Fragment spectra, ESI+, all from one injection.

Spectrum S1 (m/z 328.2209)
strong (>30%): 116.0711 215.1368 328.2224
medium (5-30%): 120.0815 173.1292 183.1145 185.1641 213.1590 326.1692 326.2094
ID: Best ion formula, uncertain: C16H30N3O4+. A better scan would help confirm this. Estimated probability 0.89. Retention 2.1 min.
Fragment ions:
  328.2224: C16H30N3O4+ (precursor)
  215.1368: C10H19N2O3+
  213.1590: C11H21N2O2+
  185.1641: C10H21N2O+
  183.1145: C14H15+
  173.1292: C8H17N2O2+
  120.0815: C8H10N+
  116.0711: C5H10NO2+
Candidates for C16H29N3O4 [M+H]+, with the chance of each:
  Ile-Val-Pro, CCC(C)C(N)C(=O)NC(C(=O)N1CCCC1C(=O)O)C(C)C (11%)
  Leu-Val-Pro, CC(C)CC(N)C(=O)NC(C(=O)N1CCCC1C(=O)O)C(C)C (9%)
  Val-Ile-Pro, CCC(C)C(NC(=O)C(N)C(C)C)C(=O)N1CCCC1C(=O)O (6%)
  Val-Leu-Pro, CC(C)CC(NC(=O)C(N)C(C)C)C(=O)N1CCCC1C(=O)O (5%)
  other (69%)

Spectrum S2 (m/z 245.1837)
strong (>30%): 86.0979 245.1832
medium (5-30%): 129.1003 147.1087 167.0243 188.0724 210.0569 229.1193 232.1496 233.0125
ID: Composition C12H25N2O3+; not identified further. A better scan would help confirm this. Retention 2.1 min.

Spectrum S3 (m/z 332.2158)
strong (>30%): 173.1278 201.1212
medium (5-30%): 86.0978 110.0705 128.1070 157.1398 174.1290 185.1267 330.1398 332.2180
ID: C15H30N3O5+; most likely C15H29N3O5 as [M+H]+. No structure assigned. A better scan would help confirm this. Estimated probability 0.87. Retention 2.1 min.
Fragment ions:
  332.2180: C15H30N3O5+ (precursor)
  201.1212: C9H17N2O3+
  185.1267: C9H17N2O2+
  173.1278: C8H17N2O2+
  128.1070: C7H14NO+
  110.0705: C5H8N3+

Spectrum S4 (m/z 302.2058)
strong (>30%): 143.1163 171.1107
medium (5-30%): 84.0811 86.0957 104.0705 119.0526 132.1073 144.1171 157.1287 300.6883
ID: C14H28N3O4+; most likely C14H27N3O4 as [M+H]+. No structure assigned. A better scan would help confirm this. Estimated probability 0.90. Retention 2.1 min.
Fragment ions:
  171.1107: C8H15N2O2+
  143.1163: C7H15N2O+
  104.0705: C4H10NO2+
  86.0957: C5H12N+
  84.0811: C5H10N+
Candidates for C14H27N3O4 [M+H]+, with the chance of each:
  Ala-Leu-Val, CC(C)CC(NC(=O)C(C)N)C(=O)NC(C(=O)O)C(C)C (16%)
  Ala-Ile-Val, CCC(C)C(NC(=O)C(C)N)C(=O)NC(C(=O)O)C(C)C (8%)
  Ala-Val-Leu, CC(C)CC(NC(=O)C(NC(=O)C(C)N)C(C)C)C(=O)O (3%)
  other (73%)

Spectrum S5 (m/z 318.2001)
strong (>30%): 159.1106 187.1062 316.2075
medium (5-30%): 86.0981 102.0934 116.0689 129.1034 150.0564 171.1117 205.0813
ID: C14H28N3O5+; most likely C14H27N3O5 as [M+H]+. No structure assigned. A better scan would help confirm this. Estimated probability 0.92. Retention 2.2 min.
Fragment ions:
  205.0813: C7H13N2O5+
  187.1062: C8H15N2O3+
  171.1117: C8H15N2O2+
  159.1106: C7H15N2O2+
  116.0689: C5H10NO2+

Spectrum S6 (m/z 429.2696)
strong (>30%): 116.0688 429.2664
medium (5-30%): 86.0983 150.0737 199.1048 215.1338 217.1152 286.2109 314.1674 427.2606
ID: C20H37N4O6+; most likely C20H36N4O6 as [M+H]+. No structure assigned. Likely class: Polypeptides. A better scan would help confirm this. Estimated probability 0.89. Retention 2.2 min.
Fragment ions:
  429.2664: C20H37N4O6+ (precursor)
  314.1674: C14H24N3O5+
  286.2109: C14H28N3O3+
  217.1152: C9H17N2O4+

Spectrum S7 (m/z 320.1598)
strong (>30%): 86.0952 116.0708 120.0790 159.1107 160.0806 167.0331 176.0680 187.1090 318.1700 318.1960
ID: C16H22N3O4+; most likely C16H21N3O4 as [M+H]+. No structure assigned. A better scan would help confirm this. Estimated probability 0.76. Retention 2.2 min.
Fragment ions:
  176.0680: C10H10NO2+
  167.0331: C8H7O4+
  159.1107: C7H15N2O2+
  120.0790: C8H10N+
  116.0708: C5H10NO2+
  86.0952: C5H12N+
Candidates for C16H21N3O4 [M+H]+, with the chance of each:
  Gly-Phe-Pro, NCC(=O)NC(Cc1ccccc1)C(=O)N1CCCC1C(=O)O (7%)
  Gly-Pro-Phe, NCC(=O)N1CCCC1C(=O)NC(Cc1ccccc1)C(=O)O (7%)
  other (86%)

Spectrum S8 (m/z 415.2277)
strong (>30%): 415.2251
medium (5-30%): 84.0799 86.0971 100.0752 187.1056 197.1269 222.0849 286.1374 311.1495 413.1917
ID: Best ion formula, uncertain: C23H31N2O5+. A better scan would help confirm this. Retention 2.2 min.

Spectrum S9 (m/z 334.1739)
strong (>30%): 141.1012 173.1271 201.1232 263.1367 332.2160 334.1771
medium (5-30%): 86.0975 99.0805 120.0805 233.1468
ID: Tentatively Ala-Pro-Phe, CC(N)C(=O)N1CCCC1C(=O)NC(Cc1ccccc1)C(=O)O or a related isomer (C17H23N3O4, [M+H]+). A better scan would help confirm this. Estimated probability 0.62. Retention 2.2 min.
Fragment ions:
  334.1771: C17H24N3O4+ (precursor)
  263.1367: C14H19N2O3+ loss of C3H5NO
  201.1232: C9H17N2O3+
  173.1271: C8H17N2O2+
  141.1012: C7H13N2O+
  120.0805: C8H10N+
  99.0805: C6H11O+
  86.0975: C5H12N+
Candidates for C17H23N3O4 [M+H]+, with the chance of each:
  Ala-Pro-Phe, CC(N)C(=O)N1CCCC1C(=O)NC(Cc1ccccc1)C(=O)O (62%)
  other (38%)

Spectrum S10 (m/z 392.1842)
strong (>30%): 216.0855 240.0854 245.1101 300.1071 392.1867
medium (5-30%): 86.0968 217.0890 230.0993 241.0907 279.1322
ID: By mass alone: 86.0968 C5H12N+. Commonly read as 86.0968 (leucine or isoleucine immonium), though other structures fit. Retention 2.2 min.

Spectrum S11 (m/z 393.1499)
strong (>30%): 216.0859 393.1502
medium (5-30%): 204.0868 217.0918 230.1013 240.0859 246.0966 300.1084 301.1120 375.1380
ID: Tentatively COC(=O)NC(C(=O)OC)C(O)Cc1c(C)nc2n(C)c3nc[nH]c3c(=O)n12 (C16H20N6O6, [M+H]+). Estimated probability 0.64. Retention 2.2 min.
Fragment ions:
  393.1502: C16H21N6O6+ (precursor)
  375.1380: C16H19N6O5+ loss of H2O
  300.1084: C14H14N5O3+ loss of C2H7NO3
Candidates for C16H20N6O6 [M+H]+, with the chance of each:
  COC(=O)NC(C(=O)OC)C(O)Cc1c(C)nc2n(C)c3nc[nH]c3c(=O)n12 (64%)
  COC(=O)NC(CC(O)c1c(C)nc2n(C)c3nc[nH]c3c(=O)n12)C(=O)OC (in silico) (3%)
  other (33%)

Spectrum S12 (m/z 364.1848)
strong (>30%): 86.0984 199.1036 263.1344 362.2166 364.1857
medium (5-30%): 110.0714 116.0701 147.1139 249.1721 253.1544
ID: Best ion formula, uncertain: C18H26N3O5+. A better scan would help confirm this. Retention 2.2 min.

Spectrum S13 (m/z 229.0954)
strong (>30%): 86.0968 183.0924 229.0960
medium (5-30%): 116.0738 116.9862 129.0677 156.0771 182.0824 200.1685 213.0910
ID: Composition C13H13N2O2+; not identified further. A better scan would help confirm this. Retention 2.2 min.

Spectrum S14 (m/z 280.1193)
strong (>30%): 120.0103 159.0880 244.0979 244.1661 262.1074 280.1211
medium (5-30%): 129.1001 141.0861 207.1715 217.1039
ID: Precursor loses H2O to 262.1074, 2 H2O to 244.0979. Retention 2.3 min.

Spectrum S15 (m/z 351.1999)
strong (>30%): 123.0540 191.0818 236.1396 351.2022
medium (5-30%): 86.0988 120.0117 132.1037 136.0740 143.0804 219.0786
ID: C17H27N4O4+; most likely C17H26N4O4 as [M+H]+. No structure assigned. A better scan would help confirm this. Estimated probability 0.70. Retention 2.3 min.
Fragment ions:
  351.2022: C17H27N4O4+ (precursor)
  191.0818: C10H11N2O2+
  143.0804: C6H11N2O2+
  136.0740: C8H10NO+
  123.0540: C6H7N2O+

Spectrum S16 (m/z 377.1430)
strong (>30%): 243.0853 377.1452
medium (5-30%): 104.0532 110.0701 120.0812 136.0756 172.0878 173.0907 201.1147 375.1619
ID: Tentatively Riboflavin, Cc1cc2nc3c(=O)[nH]c(=O)nc-3n(CC(O)C(O)C(O)CO)c2cc1C (C17H20N4O6, [M+H]+). Likely class: Pteridines and derivatives. Estimated probability 0.58. Retention 2.3 min.
Fragment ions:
  377.1452: C17H21N4O6+ (precursor)
  173.0907: C7H13N2O3+
  136.0756: C8H10NO+
  120.0812: C8H10N+
  110.0701: C5H8N3+
Candidates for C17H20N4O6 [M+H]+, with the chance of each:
  Riboflavin, Cc1cc2nc3c(=O)[nH]c(=O)nc-3n(CC(O)C(O)C(O)CO)c2cc1C (58%)
  other (42%)

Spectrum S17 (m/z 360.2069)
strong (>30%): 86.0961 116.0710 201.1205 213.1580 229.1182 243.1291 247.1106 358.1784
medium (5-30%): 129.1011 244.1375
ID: By mass alone: 116.0710 C5H10NO2+, 86.0961 C5H12N+. Commonly read as 86.0961 (leucine or isoleucine immonium), though other structures fit. Retention 2.3 min.

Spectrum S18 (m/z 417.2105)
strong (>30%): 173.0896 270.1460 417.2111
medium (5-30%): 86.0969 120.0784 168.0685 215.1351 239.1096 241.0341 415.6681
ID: Tentatively NC(Cc1ccccc1)C(=O)N1CCCC1C(=O)NCC(=O)N1CCCC1C(=O)O or a related isomer (C21H28N4O5, [M+H]+). A better scan would help confirm this. Estimated probability 0.55. Retention 2.3 min.
Fragment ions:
  417.2111: C21H29N4O5+ (precursor)
  173.0896: C7H13N2O3+
  120.0784: C8H10N+
  86.0969: C5H12N+
Candidates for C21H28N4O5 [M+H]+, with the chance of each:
  NC(Cc1ccccc1)C(=O)N1CCCC1C(=O)NCC(=O)N1CCCC1C(=O)O (55%)
  O=C(O)CNC(=O)C1CCCN1C(=O)C(Cc1ccccc1)NC(=O)C1CCCN1 (6%)
  other (39%)

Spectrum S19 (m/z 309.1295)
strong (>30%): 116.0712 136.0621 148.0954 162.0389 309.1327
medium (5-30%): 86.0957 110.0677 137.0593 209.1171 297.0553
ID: C12H17N6O4+; most likely C12H16N6O4 as [M+H]+. No structure assigned. A better scan would help confirm this. Estimated probability 0.85. Retention 2.3 min.
Fragment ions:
  162.0389: C6H4N5O+
  148.0954: C6H14NO3+
  137.0593: C8H9O2+
  136.0621: C5H6N5+
  116.0712: C5H10NO2+
  86.0957: C5H12N+

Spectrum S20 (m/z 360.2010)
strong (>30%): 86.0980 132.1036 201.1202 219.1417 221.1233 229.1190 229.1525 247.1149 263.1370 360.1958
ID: Best ion formula, uncertain: C13H26N7O5+. The call may need more than this one scan. Estimated probability 0.57. Retention 2.3 min.
Fragment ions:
  360.1958: C13H26N7O5+ (precursor)
  247.1149: C7H15N6O4+
  221.1233: C7H17N4O4+

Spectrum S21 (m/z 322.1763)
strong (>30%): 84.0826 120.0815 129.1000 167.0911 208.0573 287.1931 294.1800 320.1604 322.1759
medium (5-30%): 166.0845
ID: C16H24N3O4+; most likely C16H23N3O4 as [M+H]+. No structure assigned. A better scan would help confirm this. Estimated probability 0.74. Retention 2.4 min.
Fragment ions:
  322.1759: C16H24N3O4+ (precursor)
  294.1800: C15H24N3O3+ loss of CO
  208.0573: C10H10NO4+
  166.0845: C9H12NO2+
  129.1000: C6H13N2O+
  120.0815: C8H10N+

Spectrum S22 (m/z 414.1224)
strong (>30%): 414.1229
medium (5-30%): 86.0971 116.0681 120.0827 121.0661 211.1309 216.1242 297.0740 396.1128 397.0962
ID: Precursor loses NH3 to 397.0962, H2O to 396.1128. By mass alone: 86.0971 C5H12N+. Commonly read as 86.0971 (leucine or isoleucine immonium), though other structures fit. Retention 2.4 min.

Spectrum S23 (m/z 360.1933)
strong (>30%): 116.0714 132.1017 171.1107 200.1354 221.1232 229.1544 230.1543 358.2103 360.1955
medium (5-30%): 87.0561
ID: By mass alone: 116.0714 C5H10NO2+, 87.0561 C3H7N2O+. Retention 2.4 min.

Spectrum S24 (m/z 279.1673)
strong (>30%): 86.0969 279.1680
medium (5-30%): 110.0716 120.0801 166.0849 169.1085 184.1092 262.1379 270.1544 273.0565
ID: C15H23N2O3+; most likely C15H22N2O3 as [M+H]+. No structure assigned. Likely class: Carboxylic acids and derivatives. A better scan would help confirm this. Estimated probability 0.88. Retention 2.4 min.
Fragment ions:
  279.1680: C15H23N2O3+ (precursor)
  166.0849: C9H12NO2+
  120.0801: C8H10N+
  86.0969: C5H12N+
Candidates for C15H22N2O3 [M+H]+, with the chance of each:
  H-Leu-Phe-OH, CC(C)CC(N)C(=O)NC(Cc1ccccc1)C(=O)O (12%)
  H-Ile-Phe, CCC(C)C(N)C(=O)NC(Cc1ccccc1)C(=O)O (3%)
  other (85%)

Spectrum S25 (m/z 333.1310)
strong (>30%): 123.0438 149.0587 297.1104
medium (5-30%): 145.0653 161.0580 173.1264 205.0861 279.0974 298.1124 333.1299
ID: Best ion formula, uncertain: C18H21O6+. A better scan would help confirm this. Estimated probability 0.82. Retention 2.5 min.
Fragment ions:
  333.1299: C18H21O6+ (precursor)
  297.1104: C18H17O4+ loss of 2 H2O
  279.0974: C18H15O3+ loss of 3 H2O
  205.0861: C12H13O3+
  161.0580: C10H9O2+
  149.0587: C9H9O2+
  145.0653: C10H9O+
  123.0438: C7H7O2+

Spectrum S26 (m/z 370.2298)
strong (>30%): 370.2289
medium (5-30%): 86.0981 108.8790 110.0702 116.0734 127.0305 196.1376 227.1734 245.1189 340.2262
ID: Best ion formula, uncertain: C18H32N3O5+. A better scan would help confirm this. Retention 2.5 min.

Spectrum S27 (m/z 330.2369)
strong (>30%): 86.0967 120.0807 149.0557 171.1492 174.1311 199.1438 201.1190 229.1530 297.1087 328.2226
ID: Composition C16H32N3O4+; not identified further. A better scan would help confirm this. Retention 2.5 min.

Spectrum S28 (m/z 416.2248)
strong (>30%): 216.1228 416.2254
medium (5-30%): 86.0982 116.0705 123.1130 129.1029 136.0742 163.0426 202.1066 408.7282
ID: Composition C20H34NO8+; not identified further. A better scan would help confirm this. Retention 2.5 min.

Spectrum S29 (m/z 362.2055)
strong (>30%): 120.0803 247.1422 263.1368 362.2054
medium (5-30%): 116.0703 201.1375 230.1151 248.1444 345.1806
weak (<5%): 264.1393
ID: Tentatively Val-Phe-Pro, CC(C)C(N)C(=O)NC(Cc1ccccc1)C(=O)N1CCCC1C(=O)O or a related isomer (C19H27N3O4, [M+H]+). Estimated probability 0.52. Retention 2.5 min.
Fragment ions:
  362.2054: C19H28N3O4+ (precursor)
  345.1806: C19H25N2O4+ loss of NH3
  263.1368: C14H19N2O3+ loss of C5H9NO
  247.1422: C14H19N2O2+
  230.1151: C14H16NO2+
  201.1375: C13H17N2+
  120.0803: C8H10N+
  116.0703: C5H10NO2+

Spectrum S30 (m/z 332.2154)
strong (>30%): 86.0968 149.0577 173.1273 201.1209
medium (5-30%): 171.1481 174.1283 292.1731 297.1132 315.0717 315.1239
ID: C15H30N3O5+; most likely C15H29N3O5 as [M+H]+. No structure assigned. A better scan would help confirm this. Estimated probability 0.74. Retention 2.5 min.
Fragment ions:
  201.1209: C9H17N2O3+
  173.1273: C8H17N2O2+
  171.1481: C9H19N2O+
  86.0968: C5H12N+
Candidates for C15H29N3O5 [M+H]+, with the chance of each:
  Ser-Leu-Leu, CC(C)CC(NC(=O)C(CC(C)C)NC(=O)C(N)CO)C(=O)O (14%)
  Ser-Ile-Ile, CCC(C)C(NC(=O)C(NC(=O)C(N)CO)C(C)CC)C(=O)O (9%)
  Thr-Val-Leu, CC(C)CC(NC(=O)C(NC(=O)C(N)C(C)O)C(C)C)C(=O)O (6%)
  Ser-Ile-Leu, CCC(C)C(NC(=O)C(N)CO)C(=O)NC(CC(C)C)C(=O)O (6%)
  Ser-Leu-Ile, CCC(C)C(NC(=O)C(CC(C)C)NC(=O)C(N)CO)C(=O)O (5%)
  other (60%)

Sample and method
Organism: Mus musculus
MS platform: maXis
Method: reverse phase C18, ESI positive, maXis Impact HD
Time: 5 months
Antibiotics: none
Extract: ethanol-water (9:1)
Material: feces
Strain: FVB
Health: FVB, NASH driven HCC
Treatment: high-fat diet
Dataset: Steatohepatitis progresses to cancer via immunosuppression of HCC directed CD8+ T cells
